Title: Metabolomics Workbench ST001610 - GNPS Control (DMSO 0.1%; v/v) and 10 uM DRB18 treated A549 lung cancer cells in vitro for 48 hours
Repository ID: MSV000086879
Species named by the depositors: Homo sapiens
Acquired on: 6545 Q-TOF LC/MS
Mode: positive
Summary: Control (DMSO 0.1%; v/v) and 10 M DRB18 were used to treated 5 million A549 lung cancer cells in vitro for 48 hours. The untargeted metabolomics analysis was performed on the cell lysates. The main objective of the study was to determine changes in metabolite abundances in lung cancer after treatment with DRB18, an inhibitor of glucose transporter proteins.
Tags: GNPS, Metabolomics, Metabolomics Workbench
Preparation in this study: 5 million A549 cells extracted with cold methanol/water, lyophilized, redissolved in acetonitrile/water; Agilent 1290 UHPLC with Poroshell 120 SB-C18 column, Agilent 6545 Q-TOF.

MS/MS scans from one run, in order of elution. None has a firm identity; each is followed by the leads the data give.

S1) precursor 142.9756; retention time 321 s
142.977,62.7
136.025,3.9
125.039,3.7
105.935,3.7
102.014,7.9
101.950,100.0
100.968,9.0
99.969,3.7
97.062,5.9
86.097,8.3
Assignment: Reads as inorganic or metal-containing ion.

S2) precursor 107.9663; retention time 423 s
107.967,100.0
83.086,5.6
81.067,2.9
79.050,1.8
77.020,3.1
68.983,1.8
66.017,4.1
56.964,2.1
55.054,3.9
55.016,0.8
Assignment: Formula: undetermined. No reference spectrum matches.

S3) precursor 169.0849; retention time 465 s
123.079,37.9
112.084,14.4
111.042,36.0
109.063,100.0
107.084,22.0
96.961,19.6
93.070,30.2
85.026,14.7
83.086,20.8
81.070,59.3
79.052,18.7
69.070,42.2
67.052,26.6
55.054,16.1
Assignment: C9H13O3+; most likely C9H12O3 as [M+H]+. No structure assigned.
Fragment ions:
- 123.079: C8H11O+ (loss of CH2O2)
- 109.063: C7H9O+ (loss of C2H4O2)
- 93.070: C7H9+ (loss of C2H4O3)
- 83.086: C6H11+ (loss of C3H2O3)
- 81.070: C6H9+ (loss of C3H4O3)
- 69.070: C5H9+
- 55.054: C4H7+

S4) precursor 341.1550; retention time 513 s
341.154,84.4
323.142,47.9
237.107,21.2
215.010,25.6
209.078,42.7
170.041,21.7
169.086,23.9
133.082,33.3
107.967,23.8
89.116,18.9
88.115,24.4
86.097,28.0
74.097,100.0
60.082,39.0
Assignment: Low-mass fragments fit 86.097 C5H12N+, 74.097 C4H12N+, 60.082 C3H10N+. Often a marker: 86.097 (leucine or isoleucine immonium); isomers are possible. Formula: undetermined. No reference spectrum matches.

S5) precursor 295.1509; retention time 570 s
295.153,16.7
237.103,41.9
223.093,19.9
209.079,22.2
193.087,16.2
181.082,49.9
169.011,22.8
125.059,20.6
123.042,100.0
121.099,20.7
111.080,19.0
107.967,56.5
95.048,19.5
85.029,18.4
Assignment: Low-mass fragments fit 85.029 C4H5O2+. Formula: undetermined. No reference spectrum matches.

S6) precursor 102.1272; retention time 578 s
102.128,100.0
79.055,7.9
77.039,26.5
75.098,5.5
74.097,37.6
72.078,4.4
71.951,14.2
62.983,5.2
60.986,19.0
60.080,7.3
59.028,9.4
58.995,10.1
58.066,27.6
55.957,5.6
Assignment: C6H16N+; most likely C6H15N as [M+H]+. No structure assigned.

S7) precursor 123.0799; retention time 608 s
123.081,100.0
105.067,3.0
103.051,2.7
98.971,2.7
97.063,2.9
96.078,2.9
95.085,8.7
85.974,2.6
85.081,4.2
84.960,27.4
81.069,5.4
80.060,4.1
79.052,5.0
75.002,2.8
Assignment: The ion is C8H11O+.

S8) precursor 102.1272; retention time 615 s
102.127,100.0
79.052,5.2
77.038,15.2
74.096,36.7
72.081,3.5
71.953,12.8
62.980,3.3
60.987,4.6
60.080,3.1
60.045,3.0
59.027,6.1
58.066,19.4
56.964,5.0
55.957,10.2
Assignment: C6H16N+; most likely C6H15N as [M+H]+. No structure assigned.

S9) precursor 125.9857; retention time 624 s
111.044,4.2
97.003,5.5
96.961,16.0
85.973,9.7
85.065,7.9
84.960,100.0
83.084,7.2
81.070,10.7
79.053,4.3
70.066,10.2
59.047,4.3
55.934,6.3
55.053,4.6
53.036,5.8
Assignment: Formula: undetermined. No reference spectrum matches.

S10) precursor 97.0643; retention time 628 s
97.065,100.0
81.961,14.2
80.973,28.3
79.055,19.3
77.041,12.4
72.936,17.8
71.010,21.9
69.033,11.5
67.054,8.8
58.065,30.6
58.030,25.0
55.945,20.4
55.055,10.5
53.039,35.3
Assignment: C6H9O+; most likely C6H8O as [M+H]+. No structure assigned.

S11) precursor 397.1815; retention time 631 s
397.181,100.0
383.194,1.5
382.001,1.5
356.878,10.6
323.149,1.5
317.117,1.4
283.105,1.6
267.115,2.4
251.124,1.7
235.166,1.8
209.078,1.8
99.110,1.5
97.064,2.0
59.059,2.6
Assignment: Precursor loses C6H10O4 to 251.124. Low-mass fragments fit 59.059 C2H7N2+. Formula: undetermined. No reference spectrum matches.

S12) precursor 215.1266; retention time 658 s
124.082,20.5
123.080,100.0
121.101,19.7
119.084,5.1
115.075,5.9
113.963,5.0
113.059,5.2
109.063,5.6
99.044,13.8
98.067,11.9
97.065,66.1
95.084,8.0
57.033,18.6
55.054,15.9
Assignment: C11H19O4+; most likely C11H18O4 as [M+H]+. No structure assigned.
Fragment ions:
- 123.080: C8H11O+ (loss of C3H8O3)
- 121.101: C9H13+ (loss of C2H6O4)
- 119.084: C9H11+ (loss of C2H8O4)
- 115.075: C6H11O2+
- 113.059: C6H9O2+
- 99.044: C5H7O2+
- 97.065: C6H9O+
- 57.033: C3H5O+
- 55.054: C4H7+

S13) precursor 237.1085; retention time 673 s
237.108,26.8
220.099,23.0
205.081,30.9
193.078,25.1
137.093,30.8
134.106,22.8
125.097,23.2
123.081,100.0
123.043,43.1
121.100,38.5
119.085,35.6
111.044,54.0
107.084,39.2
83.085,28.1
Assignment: Best ion formula, uncertain: C11H18NaO4+. This spectrum alone may not be enough to confirm it.
Fragment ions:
- 237.108: precursor
- 137.093: C7H14NaO+
- 125.097: C8H13O+
- 123.081: C8H11O+
- 123.043: C5H8NaO2+
- 119.085: C9H11+
- 111.044: C6H7O2+
- 83.085: C6H11+

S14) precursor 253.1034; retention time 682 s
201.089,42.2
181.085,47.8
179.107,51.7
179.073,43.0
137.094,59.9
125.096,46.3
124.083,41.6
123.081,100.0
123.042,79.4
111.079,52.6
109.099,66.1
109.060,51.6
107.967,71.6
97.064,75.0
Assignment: Formula: undetermined. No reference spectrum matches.

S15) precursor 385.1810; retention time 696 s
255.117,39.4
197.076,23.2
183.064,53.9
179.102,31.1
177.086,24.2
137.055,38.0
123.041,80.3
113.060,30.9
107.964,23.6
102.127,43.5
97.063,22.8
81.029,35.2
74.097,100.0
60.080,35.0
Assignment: Low-mass fragments fit 102.127 C6H16N+, 74.097 C4H12N+, 60.080 C3H10N+. Formula: undetermined. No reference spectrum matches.

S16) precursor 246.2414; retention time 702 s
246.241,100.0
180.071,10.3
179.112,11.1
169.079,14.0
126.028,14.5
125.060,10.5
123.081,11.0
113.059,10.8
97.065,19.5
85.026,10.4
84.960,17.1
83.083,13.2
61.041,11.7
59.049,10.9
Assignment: Best ion formula, uncertain: C14H32NO2+. This scan alone may not settle the call.

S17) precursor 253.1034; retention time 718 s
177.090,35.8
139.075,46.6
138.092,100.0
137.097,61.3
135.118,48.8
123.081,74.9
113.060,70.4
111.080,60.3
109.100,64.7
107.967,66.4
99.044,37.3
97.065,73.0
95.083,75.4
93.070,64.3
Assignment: Low-mass fragments fit 137.097 C9H13O+, 123.081 C8H11O+, 113.060 C6H9O2+, 93.070 C7H9+. Formula: undetermined. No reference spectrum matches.

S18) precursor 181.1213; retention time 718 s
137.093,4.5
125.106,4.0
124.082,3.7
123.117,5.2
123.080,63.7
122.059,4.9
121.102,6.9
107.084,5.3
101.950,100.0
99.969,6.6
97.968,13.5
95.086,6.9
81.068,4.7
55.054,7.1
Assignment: Best ion formula, uncertain: C9H18NaO2+. Much of the strong signal is not assigned to this ion.

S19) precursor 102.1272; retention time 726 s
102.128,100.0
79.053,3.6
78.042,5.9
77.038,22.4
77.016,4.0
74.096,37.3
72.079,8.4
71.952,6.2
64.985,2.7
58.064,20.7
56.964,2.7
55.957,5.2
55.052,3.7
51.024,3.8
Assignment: C6H16N+; most likely C6H15N as [M+H]+. No structure assigned. Likely class: Organonitrogen compounds.
Fragment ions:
- 102.128: precursor
- 74.096: C4H12N+ (loss of C2H4)
- 58.064: C3H8N+ (loss of C3H8)
Candidates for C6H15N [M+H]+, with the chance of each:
- Triethylamine, CCN(CC)CC: 11%
- hexylamine, CCCCCCN: 11%
- 1,3-Dimethylbutylamine, CC(C)CC(C)N: 5%
- butan-2-yl-methanidyl-methylazanium, [CH2-][NH+](C)C(C)CC: 4%
- none of these: 69%

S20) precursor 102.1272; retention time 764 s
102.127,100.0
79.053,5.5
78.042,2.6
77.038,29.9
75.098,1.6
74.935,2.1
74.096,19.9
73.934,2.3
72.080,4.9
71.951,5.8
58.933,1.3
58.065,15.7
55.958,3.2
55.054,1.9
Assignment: C6H16N+; most likely C6H15N as [M+H]+. No structure assigned.

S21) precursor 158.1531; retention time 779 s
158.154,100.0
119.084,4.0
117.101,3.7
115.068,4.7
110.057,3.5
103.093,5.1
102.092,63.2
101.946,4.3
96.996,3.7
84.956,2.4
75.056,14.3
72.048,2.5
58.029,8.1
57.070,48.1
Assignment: Precursor loses C4H8 to 102.092. Low-mass fragments fit 102.092 C5H12NO+, 58.029 C2H4NO+, 57.070 C4H9+. Formula candidates: C9H20NO+ 0.44. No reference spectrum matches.

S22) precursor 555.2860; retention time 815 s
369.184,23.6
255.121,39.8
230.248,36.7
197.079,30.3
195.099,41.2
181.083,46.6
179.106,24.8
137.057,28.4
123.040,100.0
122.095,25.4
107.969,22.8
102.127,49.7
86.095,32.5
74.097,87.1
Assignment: Low-mass fragments fit 102.127 C6H16N+, 86.095 C5H12N+, 74.097 C4H12N+. Often a marker: 86.095 (leucine or isoleucine immonium); isomers are possible. Formula: undetermined. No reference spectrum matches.

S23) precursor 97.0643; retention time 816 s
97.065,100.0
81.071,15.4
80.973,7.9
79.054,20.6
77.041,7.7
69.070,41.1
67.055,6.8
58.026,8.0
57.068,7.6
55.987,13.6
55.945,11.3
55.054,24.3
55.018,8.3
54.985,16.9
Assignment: C6H9O+; most likely C6H8O as [M+H]+. No structure assigned.

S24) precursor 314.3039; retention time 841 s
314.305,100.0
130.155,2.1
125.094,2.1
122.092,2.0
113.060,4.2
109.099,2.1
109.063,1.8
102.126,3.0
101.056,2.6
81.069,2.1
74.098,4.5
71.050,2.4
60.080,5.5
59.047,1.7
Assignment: Best ion formula, uncertain: C19H40NO2+.

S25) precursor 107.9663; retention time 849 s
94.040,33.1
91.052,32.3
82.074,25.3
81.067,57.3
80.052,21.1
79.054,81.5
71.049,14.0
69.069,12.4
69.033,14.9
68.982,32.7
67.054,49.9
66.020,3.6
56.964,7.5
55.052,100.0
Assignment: Formula: undetermined. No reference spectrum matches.

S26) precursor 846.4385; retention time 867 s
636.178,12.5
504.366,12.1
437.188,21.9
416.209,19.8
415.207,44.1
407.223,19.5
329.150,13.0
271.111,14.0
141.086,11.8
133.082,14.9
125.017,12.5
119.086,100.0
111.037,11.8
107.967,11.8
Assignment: Low-mass fragments fit 119.086 C9H11+. Formula: undetermined. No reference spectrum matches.

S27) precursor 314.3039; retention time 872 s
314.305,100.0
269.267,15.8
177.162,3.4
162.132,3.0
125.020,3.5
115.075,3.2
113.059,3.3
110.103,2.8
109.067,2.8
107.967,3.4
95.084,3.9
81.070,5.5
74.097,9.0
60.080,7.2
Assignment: Best ion formula, uncertain: C19H40NO2+. This spectrum alone may not be enough to confirm it.

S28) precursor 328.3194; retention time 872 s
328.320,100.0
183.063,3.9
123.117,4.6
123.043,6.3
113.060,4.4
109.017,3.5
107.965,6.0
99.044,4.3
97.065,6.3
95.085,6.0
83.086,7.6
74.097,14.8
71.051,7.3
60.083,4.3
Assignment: Best ion formula, uncertain: C20H42NO2+.

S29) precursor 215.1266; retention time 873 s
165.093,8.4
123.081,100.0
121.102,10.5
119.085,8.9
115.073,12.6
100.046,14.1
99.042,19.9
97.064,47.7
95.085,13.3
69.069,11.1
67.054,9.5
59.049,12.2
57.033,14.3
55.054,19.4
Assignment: C11H19O4+; most likely C11H18O4 as [M+H]+. No structure assigned.
Fragment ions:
- 123.081: C8H11O+ (loss of C3H8O3)
- 121.102: C9H13+ (loss of C2H6O4)
- 119.085: C9H11+ (loss of C2H8O4)
- 97.064: C6H9O+
- 95.085: C7H11+
- 69.069: C5H9+
- 67.054: C5H7+
- 59.049: C3H7O+
- 57.033: C3H5O+
- 55.054: C4H7+
